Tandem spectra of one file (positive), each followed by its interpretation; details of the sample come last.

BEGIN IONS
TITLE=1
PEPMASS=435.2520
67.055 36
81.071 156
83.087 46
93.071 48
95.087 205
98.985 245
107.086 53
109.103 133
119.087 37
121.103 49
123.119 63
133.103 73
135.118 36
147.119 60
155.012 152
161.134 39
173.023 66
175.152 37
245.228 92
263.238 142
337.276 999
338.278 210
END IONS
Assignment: Tentatively the lipid LPA 18:2 (C21H39O7P, [M+H]+). A better scan would help confirm this. Confidence 0.54. It comes off at 423 s.
Assigned peaks: m/z 337.276 C21H37O3+ loss of H3PO4; m/z 263.238 C18H31O+; m/z 245.228 C18H29+; m/z 173.023 C3H10O6P+; m/z 155.012 C3H8O5P+; m/z 147.119 C11H15+; m/z 133.103 C10H13+; m/z 123.119 C9H15+; m/z 121.103 C9H13+; m/z 109.103 C8H13+; m/z 107.086 C8H11+; m/z 98.985 H4O4P+; m/z 95.087 C7H11+; m/z 93.071 C7H9+; m/z 83.087 C6H11+; m/z 81.071 C6H9+

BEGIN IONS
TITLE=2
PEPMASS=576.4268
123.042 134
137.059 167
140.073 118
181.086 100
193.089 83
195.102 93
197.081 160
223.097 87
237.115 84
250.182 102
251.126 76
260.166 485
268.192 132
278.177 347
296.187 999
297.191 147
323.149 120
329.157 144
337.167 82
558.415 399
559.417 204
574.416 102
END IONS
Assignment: By mass alone: 140.073 C7H10NO2+. Ranked ion formulas (unconfirmed): C29H58N3O8+ (score 0.27, explains 90%). It comes off at 527 s.

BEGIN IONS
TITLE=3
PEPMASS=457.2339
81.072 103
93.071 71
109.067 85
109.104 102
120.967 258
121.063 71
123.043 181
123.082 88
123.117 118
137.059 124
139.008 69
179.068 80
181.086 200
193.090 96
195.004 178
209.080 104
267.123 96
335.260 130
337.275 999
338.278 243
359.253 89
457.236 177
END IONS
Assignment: Likely the lipid LPA 18:2 (C21H39O7P, [M+Na]+). Confidence 0.82. It comes off at 424 s.
Assigned peaks: m/z 457.236 C21H39NaO7P+ precursor; m/z 337.275 C19H38NaO3+; m/z 335.260 C19H36NaO3+; m/z 209.080 C9H14NaO4+; m/z 195.004 C3H9NaO6P+; m/z 137.059 C6H10NaO2+; m/z 123.082 C8H11O+; m/z 123.043 C5H8NaO2+; m/z 121.063 C6H10NaO+; m/z 109.067 C7H9O+; m/z 93.071 C7H9+

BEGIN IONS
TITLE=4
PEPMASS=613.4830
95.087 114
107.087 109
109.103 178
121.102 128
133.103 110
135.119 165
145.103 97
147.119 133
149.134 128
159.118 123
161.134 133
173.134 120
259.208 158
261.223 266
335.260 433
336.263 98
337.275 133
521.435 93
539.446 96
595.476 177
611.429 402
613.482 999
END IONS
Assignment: Mass differences fit H2O to 595.476. By mass alone: 161.134 C12H17+, 159.118 C12H15+, 147.119 C11H15+, 145.103 C11H13+, 135.119 C10H15+, 133.103 C10H13+, 121.102 C9H13+, 109.103 C8H13+, 107.087 C8H11+, 95.087 C7H11+. It comes off at 567 s.

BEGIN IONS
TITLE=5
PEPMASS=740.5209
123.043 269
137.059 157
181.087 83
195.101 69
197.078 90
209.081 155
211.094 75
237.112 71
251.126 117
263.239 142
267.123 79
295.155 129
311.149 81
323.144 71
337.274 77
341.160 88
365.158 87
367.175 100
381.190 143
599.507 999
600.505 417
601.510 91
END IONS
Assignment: Ion C41H75NO8P+, likely [M+H]+ of C41H74NO8P; structure open. Confidence 0.76. It comes off at 489 s.
Assigned peaks: m/z 600.505 C38H66NO4+; m/z 599.507 C39H67O4+; m/z 311.149 C23H19O+; m/z 295.155 C16H23O5+; m/z 267.123 C14H19O5+; m/z 263.239 C18H31O+; m/z 181.087 C10H13O3+

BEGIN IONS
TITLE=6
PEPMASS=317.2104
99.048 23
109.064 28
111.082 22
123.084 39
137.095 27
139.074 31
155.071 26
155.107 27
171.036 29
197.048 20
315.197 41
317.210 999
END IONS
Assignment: The ion is C18H30NaO3+. Another ion of the same compound would help confirm this. Confidence 0.98. It comes off at 415 s.
Assigned peaks: m/z 317.210 C18H30NaO3+ precursor; m/z 139.074 C6H12NaO2+; m/z 137.095 C7H14NaO+; m/z 111.082 C7H11O+; m/z 109.064 C5H10NaO+

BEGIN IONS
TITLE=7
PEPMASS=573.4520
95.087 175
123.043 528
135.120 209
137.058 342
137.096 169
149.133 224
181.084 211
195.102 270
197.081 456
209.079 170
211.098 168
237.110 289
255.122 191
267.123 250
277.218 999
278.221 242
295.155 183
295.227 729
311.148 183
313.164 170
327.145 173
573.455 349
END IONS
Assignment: By mass alone: 95.087 C7H11+. It comes off at 564 s.

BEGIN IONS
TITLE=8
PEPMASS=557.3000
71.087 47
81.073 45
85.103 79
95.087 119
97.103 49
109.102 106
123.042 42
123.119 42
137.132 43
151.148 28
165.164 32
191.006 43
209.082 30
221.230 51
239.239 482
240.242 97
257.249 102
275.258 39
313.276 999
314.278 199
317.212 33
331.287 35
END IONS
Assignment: Tentatively the lipid SQMG 16:0 (C25H48O11S, [M+H]+). Confidence 0.65. It comes off at 418 s.
Assigned peaks: m/z 313.276 C19H37O3+; m/z 257.249 C16H33O2+; m/z 239.239 C16H31O+; m/z 221.230 C16H29+; m/z 191.006 C2H7O10+; m/z 123.119 C9H15+; m/z 109.102 C8H13+; m/z 97.103 C7H13+; m/z 95.087 C7H11+; m/z 85.103 C6H13+; m/z 71.087 C5H11+

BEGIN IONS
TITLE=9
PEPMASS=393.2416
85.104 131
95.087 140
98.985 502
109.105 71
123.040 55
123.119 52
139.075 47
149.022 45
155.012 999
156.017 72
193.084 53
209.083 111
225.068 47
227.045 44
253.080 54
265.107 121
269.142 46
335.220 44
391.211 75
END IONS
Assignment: By mass alone: 123.119 C9H15+, 95.087 C7H11+. It comes off at 444 s.

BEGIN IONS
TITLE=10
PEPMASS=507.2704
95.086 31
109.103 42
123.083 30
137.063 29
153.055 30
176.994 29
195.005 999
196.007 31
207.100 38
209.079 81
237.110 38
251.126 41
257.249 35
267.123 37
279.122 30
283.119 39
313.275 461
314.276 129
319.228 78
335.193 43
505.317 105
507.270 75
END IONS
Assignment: Likely the lipid LPG 16:0 (C22H45O9P, [M+Na]+). Confidence 0.80. It comes off at 421 s.
Assigned peaks: m/z 507.270 C22H45NaO9P+ precursor; m/z 313.275 C19H37O3+; m/z 195.005 C3H9NaO6P+; m/z 109.103 C8H13+

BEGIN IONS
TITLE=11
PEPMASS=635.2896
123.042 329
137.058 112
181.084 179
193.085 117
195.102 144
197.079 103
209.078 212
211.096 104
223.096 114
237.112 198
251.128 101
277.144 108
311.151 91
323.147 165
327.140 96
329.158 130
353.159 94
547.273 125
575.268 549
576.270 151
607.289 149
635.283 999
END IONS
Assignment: Mass differences fit C2H4O2 to 575.268. It comes off at 543 s.

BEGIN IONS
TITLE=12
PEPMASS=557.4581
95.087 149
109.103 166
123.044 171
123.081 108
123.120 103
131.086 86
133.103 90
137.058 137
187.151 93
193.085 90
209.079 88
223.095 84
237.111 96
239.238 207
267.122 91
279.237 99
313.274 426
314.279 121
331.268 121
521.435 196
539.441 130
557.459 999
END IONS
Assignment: By mass alone: 133.103 C10H13+, 109.103 C8H13+, 95.087 C7H11+. It comes off at 422 s.

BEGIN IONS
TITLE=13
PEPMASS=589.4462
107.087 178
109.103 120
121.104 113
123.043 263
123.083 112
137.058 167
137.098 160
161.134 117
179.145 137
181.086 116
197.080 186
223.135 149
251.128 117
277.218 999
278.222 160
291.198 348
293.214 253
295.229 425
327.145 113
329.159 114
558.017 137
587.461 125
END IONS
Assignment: By mass alone: 161.134 C12H17+, 109.103 C8H13+, 107.087 C8H11+. It comes off at 566 s.

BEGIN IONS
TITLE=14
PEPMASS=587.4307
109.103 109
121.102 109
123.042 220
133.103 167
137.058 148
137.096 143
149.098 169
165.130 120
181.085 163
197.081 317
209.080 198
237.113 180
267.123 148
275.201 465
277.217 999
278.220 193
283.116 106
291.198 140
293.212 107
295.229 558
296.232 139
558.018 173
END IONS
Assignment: By mass alone: 133.103 C10H13+, 109.103 C8H13+. It comes off at 549 s.

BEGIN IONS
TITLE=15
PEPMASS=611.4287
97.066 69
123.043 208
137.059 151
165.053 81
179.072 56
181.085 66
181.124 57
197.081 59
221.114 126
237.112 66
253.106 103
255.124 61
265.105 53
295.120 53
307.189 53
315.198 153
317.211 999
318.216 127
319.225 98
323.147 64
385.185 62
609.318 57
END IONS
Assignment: Best ion formula, uncertain: C33H59N2O8+. Confidence 0.56. It comes off at 417 s.
Assigned peaks: m/z 319.225 C15H31N2O5+; m/z 317.211 C15H29N2O5+; m/z 315.198 C20H27O3+; m/z 307.189 C13H27N2O6+; m/z 295.120 C15H19O6+; m/z 255.124 C13H19O5+; m/z 237.112 C8H17N2O6+; m/z 221.114 C8H17N2O5+; m/z 181.124 C11H17O2+; m/z 181.085 C5H13N2O5+; m/z 179.072 C10H11O3+; m/z 165.053 C4H9N2O5+; m/z 123.043 C2H7N2O4+; m/z 97.066 C6H9O+

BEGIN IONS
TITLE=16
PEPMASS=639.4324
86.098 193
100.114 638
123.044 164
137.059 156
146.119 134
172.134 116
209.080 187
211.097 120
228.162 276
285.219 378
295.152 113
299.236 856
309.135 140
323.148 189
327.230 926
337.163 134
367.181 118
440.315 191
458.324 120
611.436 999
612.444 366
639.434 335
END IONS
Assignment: Ion C33H59N4O8+, likely [M+H]+ of C33H58N4O8; structure open. Likely class: Peptidomimetics. Confidence 0.95. It comes off at 487 s.
Chance of each structure for C33H58N4O8 [M+H]+: Sporidesmolide-I, CC(C)CC1N=C(O)C(C(C)C)N=C(O)C(C(C)C)OC(=O)C(CC(C)C)N(C)C(=O)C(C(C)C)N=C(O)C(C(C)C)OC1=O, p=0.23; CC(C)CC1NC(=O)C(C(C)C)NC(=O)CC(C)COC(=O)C(CC(C)C)N(C)C(=O)C(C(C)C)NC(=O)C(C(C)C)OC1=O, p=0.22; not listed, p=0.55
Assigned peaks: m/z 639.434 C33H59N4O8+ precursor; m/z 458.324 C23H44N3O6+; m/z 440.315 C23H42N3O5+; m/z 367.181 C19H27O7+; m/z 327.230 C17H31N2O4+; m/z 299.236 C16H31N2O3+; m/z 285.219 C15H29N2O3+; m/z 228.162 C12H22NO3+; m/z 209.080 C6H13N2O6+; m/z 172.134 C9H18NO2+; m/z 146.119 C7H16NO2+; m/z 100.114 C6H14N+; m/z 86.098 C5H12N+

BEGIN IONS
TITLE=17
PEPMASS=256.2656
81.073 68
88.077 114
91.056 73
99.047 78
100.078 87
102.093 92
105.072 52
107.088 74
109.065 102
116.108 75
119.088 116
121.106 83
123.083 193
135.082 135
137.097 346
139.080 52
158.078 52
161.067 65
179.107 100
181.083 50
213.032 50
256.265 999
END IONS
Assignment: The ion is C16H34NO+. A better scan would help confirm this. It comes off at 495 s.

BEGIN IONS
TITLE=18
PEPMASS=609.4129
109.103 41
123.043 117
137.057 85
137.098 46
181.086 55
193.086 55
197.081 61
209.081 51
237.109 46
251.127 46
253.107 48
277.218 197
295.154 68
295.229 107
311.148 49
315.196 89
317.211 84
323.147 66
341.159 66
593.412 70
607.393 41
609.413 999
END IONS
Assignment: By mass alone: 137.098 C9H13O+, 109.103 C8H13+. It comes off at 551 s.

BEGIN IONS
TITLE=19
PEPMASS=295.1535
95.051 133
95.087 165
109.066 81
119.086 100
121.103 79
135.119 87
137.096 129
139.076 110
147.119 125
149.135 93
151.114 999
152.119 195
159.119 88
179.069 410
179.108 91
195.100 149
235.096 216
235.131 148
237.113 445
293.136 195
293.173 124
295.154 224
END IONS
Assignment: Best ion formula, uncertain: C14H24NaO5+. A better scan would help confirm this. Confidence 0.69. It comes off at 576 s.
Chance of each structure for C14H24O5 [M+Na]+: 1,2-bis[(4S)-2,2-dimethyl-1,3-dioxolan-4-yl]but-3-en-2-ol, C=CC(O)(CC1COC(C)(C)O1)C1COC(C)(C)O1, p=0.10; not listed, p=0.90
Assigned peaks: m/z 295.154 C14H24NaO5+ precursor; m/z 235.096 C11H16NaO4+ loss of C3H8O; m/z 195.100 C9H16NaO3+; m/z 179.108 C11H15O2+; m/z 179.069 C8H12NaO3+; m/z 159.119 C12H15+; m/z 151.114 C10H15O+; m/z 149.135 C11H17+; m/z 147.119 C11H15+; m/z 139.076 C8H11O2+; m/z 137.096 C7H14NaO+; m/z 135.119 C10H15+; m/z 121.103 C9H13+; m/z 119.086 C9H11+; m/z 109.066 C7H9O+; m/z 95.087 C7H11+; m/z 95.051 C6H7O+

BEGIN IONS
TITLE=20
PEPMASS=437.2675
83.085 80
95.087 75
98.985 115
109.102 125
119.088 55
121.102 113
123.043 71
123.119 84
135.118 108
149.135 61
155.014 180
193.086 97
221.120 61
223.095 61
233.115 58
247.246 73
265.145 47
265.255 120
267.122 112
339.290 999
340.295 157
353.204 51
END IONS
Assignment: Tentatively the lipid LPA 18:1 (C21H41O7P, [M+H]+). Confidence 0.51. It comes off at 450 s.
Assigned peaks: m/z 339.290 C21H39O3+ loss of H3PO4; m/z 265.255 C18H33O+; m/z 247.246 C18H31+; m/z 221.120 C13H17O3+; m/z 149.135 C11H17+; m/z 135.118 C10H15+; m/z 123.119 C9H15+; m/z 121.102 C9H13+; m/z 109.102 C8H13+; m/z 98.985 H4O4P+; m/z 95.087 C7H11+; m/z 83.085 C6H11+

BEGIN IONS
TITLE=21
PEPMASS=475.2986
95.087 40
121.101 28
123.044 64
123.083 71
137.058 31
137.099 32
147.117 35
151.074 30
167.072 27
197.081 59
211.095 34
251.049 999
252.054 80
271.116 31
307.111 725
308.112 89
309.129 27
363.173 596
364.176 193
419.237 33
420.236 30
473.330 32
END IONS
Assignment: Ion C28H44O4P+, likely [M+H]+ of C28H43O4P; structure open. Confidence 0.87. It comes off at 500 s.
Chance of each structure for C28H43O4P [M+H]+: bis(2,4-ditert-butylphenyl) hydrogen phosphate, CC(C)(C)c1ccc(OP(=O)(O)Oc2ccc(C(C)(C)C)cc2C(C)(C)C)c(C(C)(C)C)c1, p=0.30; bis(2,6-ditert-butylphenyl) hydrogen phosphate, CC(C)(C)c1cccc(C(C)(C)C)c1OP(=O)(O)Oc1c(C(C)(C)C)cccc1C(C)(C)C, p=0.07; CC(C)(C)CC(C)(C)c1ccc(OP(=O)(O)Oc2ccc(C(C)(C)CC(C)(C)C)cc2)cc1, p=0.04; bis(3,5-ditert-butylphenyl) hydrogen phosphate, CC(C)(C)c1cc(OP(=O)(O)Oc2cc(C(C)(C)C)cc(C(C)(C)C)c2)cc(C(C)(C)C)c1, p=0.03; not listed, p=0.56
Assigned peaks: m/z 363.173 C20H28O4P+; m/z 307.111 C16H20O4P+; m/z 251.049 C12H12O4P+; m/z 123.083 C8H11O+; m/z 95.087 C7H11+

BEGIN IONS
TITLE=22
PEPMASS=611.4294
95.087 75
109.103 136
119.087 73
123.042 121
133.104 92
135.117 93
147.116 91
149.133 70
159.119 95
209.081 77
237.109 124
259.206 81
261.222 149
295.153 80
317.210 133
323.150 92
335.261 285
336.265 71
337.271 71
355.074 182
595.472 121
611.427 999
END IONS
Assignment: By mass alone: 159.119 C12H15+, 133.104 C10H13+, 119.087 C9H11+, 109.103 C8H13+, 95.087 C7H11+. It comes off at 566 s.

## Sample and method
Sample origin: Zea mays
Instrument: maXis
Preparation in this study: Foodomics extraction protocol for silage samples; LC-MS on a maXis QTOF instrument.
Sample: material: corn silage; treatment: before ensiling
Project: Corn silage samples 2017-2018
Tags: silage, fermented
Repository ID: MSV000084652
